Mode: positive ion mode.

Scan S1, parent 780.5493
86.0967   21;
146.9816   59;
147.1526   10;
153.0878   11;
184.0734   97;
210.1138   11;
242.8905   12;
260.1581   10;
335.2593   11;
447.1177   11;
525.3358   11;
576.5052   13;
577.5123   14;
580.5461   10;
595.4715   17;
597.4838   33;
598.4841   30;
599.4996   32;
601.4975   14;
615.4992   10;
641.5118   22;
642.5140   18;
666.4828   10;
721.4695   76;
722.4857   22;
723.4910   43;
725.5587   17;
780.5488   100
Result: Tentative composition C42H80NNaO8P+. Eluted at 654 s.

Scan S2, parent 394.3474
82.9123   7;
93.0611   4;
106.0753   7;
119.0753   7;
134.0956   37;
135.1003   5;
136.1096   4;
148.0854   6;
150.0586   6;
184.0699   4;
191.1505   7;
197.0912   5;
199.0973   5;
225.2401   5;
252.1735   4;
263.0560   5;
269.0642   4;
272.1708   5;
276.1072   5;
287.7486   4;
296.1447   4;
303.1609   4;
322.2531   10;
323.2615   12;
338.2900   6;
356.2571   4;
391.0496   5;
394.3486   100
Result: Fragment formulas: 322.2531 C23H32N+, 252.1735 C18H22N+, 134.0956 C9H12N+. [M+H]+ of C28H43N; a weak lead is DODPA, CC(C)(C)CC(C)(C)c1ccc(Nc2ccc(C(C)(C)CC(C)(C)C)cc2)cc1 or something close to it. Eluted at 636 s.

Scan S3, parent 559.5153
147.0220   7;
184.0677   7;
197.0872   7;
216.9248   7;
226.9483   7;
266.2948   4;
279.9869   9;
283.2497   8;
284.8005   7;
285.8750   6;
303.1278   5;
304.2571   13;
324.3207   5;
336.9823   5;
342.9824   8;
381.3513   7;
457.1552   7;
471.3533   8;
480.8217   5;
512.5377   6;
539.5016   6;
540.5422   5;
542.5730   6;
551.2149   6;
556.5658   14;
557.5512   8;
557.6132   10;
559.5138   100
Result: Tentative composition C34H68N2NaO2+. Another ion of the same compound would help confirm this. Eluted at 667 s.

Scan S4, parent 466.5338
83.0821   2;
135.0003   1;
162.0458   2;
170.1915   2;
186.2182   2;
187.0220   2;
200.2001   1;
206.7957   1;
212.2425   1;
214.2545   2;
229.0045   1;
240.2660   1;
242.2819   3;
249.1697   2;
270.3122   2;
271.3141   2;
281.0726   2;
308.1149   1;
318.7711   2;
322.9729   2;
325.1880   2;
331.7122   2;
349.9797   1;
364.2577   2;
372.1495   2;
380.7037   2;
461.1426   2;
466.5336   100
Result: Tentative composition C32H68N+. Eluted at 702 s.

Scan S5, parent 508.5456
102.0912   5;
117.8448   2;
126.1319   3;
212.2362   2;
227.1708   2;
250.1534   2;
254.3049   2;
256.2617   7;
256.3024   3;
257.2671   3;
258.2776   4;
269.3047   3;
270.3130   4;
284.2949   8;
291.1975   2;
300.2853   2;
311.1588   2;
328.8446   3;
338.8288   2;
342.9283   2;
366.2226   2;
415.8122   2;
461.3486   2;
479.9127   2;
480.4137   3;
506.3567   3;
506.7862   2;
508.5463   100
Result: Assigned ions: 284.2949 C18H38NO+, 258.2776 C16H36NO+, 256.2617 C16H34NO+, 102.0912 C5H12NO+. Tentative composition C34H70NO+. Eluted at 603 s.

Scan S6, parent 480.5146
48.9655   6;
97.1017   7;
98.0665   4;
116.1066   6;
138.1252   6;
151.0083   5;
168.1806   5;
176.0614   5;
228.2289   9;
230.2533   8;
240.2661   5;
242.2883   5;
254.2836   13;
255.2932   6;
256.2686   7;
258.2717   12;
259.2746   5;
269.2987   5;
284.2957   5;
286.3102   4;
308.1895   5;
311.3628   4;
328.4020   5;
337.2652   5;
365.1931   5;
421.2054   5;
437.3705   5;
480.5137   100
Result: Tentative composition C32H66NO+. A better scan would help confirm this. Eluted at 639 s.

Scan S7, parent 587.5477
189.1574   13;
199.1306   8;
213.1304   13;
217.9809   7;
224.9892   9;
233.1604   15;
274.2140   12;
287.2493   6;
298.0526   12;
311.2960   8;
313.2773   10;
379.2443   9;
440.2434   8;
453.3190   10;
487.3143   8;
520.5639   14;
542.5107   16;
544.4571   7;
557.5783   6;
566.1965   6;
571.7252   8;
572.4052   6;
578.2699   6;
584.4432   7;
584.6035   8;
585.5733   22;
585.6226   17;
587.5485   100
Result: Tentative composition C36H72N2NaO2+. Another ion of the same compound would help confirm this. Eluted at 619 s.

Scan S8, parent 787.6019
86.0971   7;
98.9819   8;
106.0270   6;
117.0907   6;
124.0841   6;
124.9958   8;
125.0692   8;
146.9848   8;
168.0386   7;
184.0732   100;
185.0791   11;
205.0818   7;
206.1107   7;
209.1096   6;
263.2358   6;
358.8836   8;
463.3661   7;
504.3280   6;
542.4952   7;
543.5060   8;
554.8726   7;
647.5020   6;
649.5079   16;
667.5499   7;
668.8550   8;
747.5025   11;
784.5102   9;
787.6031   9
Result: Tentative composition C43H84N2O8P+. Eluted at 705 s.

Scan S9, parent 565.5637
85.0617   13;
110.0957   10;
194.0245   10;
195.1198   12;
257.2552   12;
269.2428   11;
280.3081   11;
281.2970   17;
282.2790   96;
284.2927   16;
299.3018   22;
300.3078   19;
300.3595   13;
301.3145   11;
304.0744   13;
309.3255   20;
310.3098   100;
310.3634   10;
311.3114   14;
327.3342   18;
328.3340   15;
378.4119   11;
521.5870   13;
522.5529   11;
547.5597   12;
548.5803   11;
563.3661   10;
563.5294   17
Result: [M+H]+ of C36H72N2O2; a weak lead is N-[2-(hexadecanoylamino)ethyl]octadecanamide, CCCCCCCCCCCCCCCCCC(=O)NCCNC(=O)CCCCCCCCCCCCCCC or something close to it. A better scan would help confirm this. Eluted at 624 s.
Candidates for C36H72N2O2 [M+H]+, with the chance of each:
  N-[2-(hexadecanoylamino)ethyl]octadecanamide, CCCCCCCCCCCCCCCCCC(=O)NCCNC(=O)CCCCCCCCCCCCCCC, p=0.69
  something else, p=0.31

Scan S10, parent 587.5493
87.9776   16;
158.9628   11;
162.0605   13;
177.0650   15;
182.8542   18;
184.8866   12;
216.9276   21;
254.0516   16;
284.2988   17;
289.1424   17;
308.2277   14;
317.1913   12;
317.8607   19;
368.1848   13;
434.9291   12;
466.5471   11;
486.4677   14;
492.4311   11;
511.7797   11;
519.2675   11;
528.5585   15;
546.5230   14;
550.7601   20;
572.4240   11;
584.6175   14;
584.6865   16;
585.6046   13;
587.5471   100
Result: Tentative composition C36H72N2NaO2+. Another ion of the same compound would help confirm this. Some main peaks are unassigned, so the spectrum may be mixed. Eluted at 691 s.

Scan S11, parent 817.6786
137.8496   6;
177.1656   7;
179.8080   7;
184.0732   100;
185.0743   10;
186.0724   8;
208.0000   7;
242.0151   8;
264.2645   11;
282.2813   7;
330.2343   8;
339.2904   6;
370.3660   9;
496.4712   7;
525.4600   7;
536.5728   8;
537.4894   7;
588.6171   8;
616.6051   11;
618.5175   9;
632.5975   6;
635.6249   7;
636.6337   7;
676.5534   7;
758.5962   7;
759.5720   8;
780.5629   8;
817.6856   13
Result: Assigned ions: 618.5175 C35H73NO5P+, 536.5728 C36H74NO+, 525.4600 C31H61N2O4+, 496.4712 C31H62NO3+, 370.3660 C23H48NO2+, 208.0000 C5H7NO6P+. Likely the lipid PC O-38:2 (C46H90NO7P, [M+NH4]+). Eluted at 631 s.

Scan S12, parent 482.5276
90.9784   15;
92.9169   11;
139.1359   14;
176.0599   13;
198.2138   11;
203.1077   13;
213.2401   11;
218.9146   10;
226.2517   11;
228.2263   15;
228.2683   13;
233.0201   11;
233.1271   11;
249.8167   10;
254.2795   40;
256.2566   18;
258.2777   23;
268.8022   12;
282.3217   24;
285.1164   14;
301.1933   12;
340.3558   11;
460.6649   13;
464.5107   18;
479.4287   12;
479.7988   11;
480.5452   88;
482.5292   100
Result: Tentative composition C32H68NO+. A better scan would help confirm this. Some main peaks are unassigned, so the spectrum may be mixed. Eluted at 718 s.

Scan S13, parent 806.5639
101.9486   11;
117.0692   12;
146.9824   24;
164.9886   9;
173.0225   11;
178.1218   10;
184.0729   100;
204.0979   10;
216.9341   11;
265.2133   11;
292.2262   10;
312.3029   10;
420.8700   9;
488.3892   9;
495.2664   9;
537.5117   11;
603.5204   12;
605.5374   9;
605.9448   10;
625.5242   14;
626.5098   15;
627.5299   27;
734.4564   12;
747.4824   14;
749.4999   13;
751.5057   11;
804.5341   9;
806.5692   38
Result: Tentative composition C46H81NO8P+. Eluted at 694 s.

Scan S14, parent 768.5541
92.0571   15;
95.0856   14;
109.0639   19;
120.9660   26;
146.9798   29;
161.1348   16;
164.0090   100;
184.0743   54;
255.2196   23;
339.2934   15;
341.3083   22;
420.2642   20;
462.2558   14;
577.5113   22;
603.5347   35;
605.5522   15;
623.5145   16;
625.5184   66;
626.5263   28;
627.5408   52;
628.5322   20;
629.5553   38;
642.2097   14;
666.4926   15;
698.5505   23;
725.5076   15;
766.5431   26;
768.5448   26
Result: Peaks explained: 626.5263 C37H73NO4P+, 603.5347 C39H71O4+, 164.0090 C4H7NO4P+. Tentative composition C43H79NO8P+. Eluted at 629 s.

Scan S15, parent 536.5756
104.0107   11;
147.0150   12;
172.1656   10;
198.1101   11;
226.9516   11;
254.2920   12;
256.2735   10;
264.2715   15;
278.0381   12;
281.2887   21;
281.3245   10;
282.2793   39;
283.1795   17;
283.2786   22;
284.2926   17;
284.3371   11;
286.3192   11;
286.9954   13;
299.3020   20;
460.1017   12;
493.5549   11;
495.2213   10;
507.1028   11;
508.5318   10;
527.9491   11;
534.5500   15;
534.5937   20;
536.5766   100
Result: Tentative composition C36H74NO+. A better scan would help confirm this. Some main peaks are unassigned, so the spectrum may be mixed. Eluted at 668 s.

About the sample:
Instrument: maXis
Study design: Cultured microbial communities from cystic fibrosis sputum were grown in tubes and sectioned along an oxygen gradient. Tubes were treated with antibiotics (tobramycin) or left untreated, and sections were profiled by LC-MS.
Run type: blank
Dataset: 3D WinCF Tubes
